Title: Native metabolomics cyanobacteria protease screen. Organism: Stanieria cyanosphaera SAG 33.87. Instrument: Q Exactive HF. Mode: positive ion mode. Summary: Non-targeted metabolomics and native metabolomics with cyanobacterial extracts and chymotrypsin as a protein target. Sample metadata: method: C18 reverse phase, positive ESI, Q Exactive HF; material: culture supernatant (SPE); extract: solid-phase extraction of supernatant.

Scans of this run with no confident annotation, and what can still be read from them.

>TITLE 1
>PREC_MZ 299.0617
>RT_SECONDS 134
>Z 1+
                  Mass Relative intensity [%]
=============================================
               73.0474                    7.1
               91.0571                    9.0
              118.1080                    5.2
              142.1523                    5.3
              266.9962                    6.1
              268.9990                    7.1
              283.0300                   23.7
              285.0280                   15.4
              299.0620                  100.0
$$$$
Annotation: Reads as metal adduct ion. (p = 0.52)

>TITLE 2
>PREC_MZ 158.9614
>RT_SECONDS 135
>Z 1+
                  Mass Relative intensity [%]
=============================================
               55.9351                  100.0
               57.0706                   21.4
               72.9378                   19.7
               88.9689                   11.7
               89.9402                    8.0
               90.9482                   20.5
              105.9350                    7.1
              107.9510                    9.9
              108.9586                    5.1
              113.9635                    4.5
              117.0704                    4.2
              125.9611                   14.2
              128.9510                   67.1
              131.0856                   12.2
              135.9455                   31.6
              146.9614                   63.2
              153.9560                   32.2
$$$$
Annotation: Reads as inorganic or metal-containing ion. (p = 0.80)

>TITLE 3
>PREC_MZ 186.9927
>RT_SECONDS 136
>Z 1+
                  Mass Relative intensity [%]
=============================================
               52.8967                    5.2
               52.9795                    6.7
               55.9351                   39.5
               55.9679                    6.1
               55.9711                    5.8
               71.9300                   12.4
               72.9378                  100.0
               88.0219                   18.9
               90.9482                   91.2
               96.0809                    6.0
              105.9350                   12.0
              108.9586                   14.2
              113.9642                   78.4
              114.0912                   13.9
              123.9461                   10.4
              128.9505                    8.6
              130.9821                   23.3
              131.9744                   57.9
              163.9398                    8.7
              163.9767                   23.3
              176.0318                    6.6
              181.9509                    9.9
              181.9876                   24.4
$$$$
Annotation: Reads as inorganic or metal-containing ion. (p = 0.80)

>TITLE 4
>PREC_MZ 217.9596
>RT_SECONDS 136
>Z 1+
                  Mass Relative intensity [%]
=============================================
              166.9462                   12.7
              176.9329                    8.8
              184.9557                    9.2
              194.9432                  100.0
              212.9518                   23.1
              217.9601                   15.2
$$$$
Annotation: Reads as inorganic or metal-containing ion. (p = 0.80)

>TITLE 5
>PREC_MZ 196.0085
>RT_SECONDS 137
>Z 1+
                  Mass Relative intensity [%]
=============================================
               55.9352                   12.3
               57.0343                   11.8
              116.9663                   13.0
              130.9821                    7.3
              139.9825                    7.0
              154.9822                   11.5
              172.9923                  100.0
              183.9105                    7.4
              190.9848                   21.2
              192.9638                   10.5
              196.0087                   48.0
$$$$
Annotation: Reads as inorganic or metal-containing ion. (p = 0.80)

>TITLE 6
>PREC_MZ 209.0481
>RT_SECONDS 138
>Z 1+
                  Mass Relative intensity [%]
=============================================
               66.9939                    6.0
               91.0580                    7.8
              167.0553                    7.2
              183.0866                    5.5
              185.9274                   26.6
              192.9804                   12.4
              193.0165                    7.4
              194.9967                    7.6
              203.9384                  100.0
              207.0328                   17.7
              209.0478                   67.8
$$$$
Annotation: Reads as inorganic or metal-containing ion. This scan alone may not settle the call. (p = 0.78)

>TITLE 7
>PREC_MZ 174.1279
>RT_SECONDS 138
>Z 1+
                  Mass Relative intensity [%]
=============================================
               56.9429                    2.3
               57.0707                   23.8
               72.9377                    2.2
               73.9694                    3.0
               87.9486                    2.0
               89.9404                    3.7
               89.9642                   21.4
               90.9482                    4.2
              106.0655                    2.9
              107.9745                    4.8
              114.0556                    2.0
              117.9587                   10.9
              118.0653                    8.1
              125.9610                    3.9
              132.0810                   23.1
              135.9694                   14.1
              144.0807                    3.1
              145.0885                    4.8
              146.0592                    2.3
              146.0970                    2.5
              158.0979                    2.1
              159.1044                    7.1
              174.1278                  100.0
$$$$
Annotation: [M+H]+ of C12H15N; best candidate, uncertain: 2,2,4-Trimethyl-1,2-dihydroquinoline, CC1=CC(C)(C)Nc2ccccc21. (p = 0.64).
Peak formulas, by exact mass: m/z 57.0707 C4H9+ (loss of C8H7N) | m/z 106.0655 C7H8N+ (loss of C5H8) | m/z 118.0653 C8H8N+ (loss of C4H8) | m/z 132.0810 C9H10N+ (loss of C3H6) | m/z 144.0807 C10H10N+ (loss of C2H6) | m/z 145.0885 C10H11N+• | m/z 146.0970 C10H12N+ (loss of C2H4) | m/z 159.1044 C11H13N+• | m/z 174.1278 C12H16N+ (precursor)
Structure candidates for C12H15N [M+H]+, most likely first: 2,2,4-Trimethyl-1,2-dihydroquinoline, CC1=CC(C)(C)Nc2ccccc21 (0.64) | 3-tert-butyl-1H-indole, CC(C)(C)c1c[nH]c2ccccc12 (0.06) | 2-tert-butyl-3H-indole, CC(C)(C)C1=Nc2ccccc2C1 (0.04) | none of these (0.26)

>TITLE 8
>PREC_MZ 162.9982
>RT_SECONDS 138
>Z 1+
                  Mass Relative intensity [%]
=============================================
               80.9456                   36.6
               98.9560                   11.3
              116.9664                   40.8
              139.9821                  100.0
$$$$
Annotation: Reads as inorganic or metal-containing ion. (p = 0.80)

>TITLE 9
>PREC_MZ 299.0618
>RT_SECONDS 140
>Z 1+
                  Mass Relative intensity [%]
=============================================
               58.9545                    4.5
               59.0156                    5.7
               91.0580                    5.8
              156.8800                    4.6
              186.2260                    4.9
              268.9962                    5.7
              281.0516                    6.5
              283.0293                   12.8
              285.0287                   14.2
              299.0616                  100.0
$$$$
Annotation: Reads as metal adduct ion. (p = 0.52)

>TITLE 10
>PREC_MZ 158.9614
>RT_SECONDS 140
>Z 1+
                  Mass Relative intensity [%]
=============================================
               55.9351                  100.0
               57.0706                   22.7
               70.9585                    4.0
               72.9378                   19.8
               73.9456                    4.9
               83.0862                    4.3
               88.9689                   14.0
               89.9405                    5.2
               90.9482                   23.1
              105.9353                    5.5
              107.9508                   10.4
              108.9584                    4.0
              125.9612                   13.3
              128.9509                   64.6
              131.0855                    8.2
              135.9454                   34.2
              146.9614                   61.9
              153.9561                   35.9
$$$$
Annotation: Reads as inorganic or metal-containing ion. (p = 0.80)

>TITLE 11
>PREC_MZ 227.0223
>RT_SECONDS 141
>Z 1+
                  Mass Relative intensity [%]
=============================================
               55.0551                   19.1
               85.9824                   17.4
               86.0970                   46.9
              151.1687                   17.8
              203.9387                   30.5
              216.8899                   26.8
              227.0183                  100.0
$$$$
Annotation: Reads as inorganic or metal-containing ion. This scan alone may not settle the call. (p = 0.78)

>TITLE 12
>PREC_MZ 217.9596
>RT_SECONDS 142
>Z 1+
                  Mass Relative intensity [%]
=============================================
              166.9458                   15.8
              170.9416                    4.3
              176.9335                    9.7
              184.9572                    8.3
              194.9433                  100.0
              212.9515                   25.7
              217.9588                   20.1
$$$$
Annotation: Reads as inorganic or metal-containing ion. (p = 0.80)

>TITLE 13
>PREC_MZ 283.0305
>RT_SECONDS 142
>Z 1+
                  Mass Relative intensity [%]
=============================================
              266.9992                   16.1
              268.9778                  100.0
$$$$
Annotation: Reads as inorganic or metal-containing ion. (p = 0.80)

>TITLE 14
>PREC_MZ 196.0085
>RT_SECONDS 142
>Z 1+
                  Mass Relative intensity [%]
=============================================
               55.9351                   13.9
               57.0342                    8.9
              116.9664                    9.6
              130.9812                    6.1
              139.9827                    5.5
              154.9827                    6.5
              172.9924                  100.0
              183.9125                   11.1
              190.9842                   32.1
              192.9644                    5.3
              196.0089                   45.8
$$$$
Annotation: Reads as inorganic or metal-containing ion. (p = 0.80)

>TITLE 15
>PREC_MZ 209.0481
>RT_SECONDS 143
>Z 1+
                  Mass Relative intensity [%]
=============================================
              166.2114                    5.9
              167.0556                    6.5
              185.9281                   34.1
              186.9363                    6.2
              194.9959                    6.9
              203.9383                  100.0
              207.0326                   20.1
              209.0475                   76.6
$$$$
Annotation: Reads as inorganic or metal-containing ion. (p = 0.80)

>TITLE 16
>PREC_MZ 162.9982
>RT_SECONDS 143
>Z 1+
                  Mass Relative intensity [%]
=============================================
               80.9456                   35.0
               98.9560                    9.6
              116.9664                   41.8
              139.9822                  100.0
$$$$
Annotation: Reads as inorganic or metal-containing ion. (p = 0.80)
